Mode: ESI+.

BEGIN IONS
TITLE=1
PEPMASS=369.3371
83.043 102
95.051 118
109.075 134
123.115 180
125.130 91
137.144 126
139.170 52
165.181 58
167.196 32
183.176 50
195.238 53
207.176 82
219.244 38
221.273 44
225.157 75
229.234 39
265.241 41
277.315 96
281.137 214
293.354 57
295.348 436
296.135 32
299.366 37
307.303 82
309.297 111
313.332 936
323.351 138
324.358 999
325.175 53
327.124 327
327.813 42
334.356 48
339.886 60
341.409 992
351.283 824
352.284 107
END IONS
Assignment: Ion formula probably C23H45O3+. This scan alone may not settle the call. Some main peaks are unassigned, so the spectrum may be mixed. RT = 2345 s

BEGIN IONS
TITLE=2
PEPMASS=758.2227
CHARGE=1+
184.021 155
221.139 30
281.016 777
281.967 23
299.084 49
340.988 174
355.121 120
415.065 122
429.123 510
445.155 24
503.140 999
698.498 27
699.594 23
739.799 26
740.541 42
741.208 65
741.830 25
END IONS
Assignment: Reads as siloxane background ion. This scan alone may not settle the call. (p = 0.93). RT = 2346 s

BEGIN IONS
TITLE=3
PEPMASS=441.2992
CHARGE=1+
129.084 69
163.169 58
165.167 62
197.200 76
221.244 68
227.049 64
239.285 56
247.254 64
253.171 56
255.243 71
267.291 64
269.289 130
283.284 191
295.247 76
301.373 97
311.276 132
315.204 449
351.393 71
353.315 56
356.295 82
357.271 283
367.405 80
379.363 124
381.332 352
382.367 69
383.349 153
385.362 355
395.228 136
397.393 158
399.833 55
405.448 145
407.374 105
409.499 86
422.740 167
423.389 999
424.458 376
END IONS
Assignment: Ion formula probably C26H42NaO4+. This scan alone may not settle the call. RT = 2379 s

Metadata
Species: Homo sapiens
Instrument: LTQ Orbitrap Velos
Sample: time: 0 h; material: primary lung fibroblasts; method: lipidomics LC-MS/MS, HSST3 column, positive mode; treatment: icMERS-CoV infection
Dataset: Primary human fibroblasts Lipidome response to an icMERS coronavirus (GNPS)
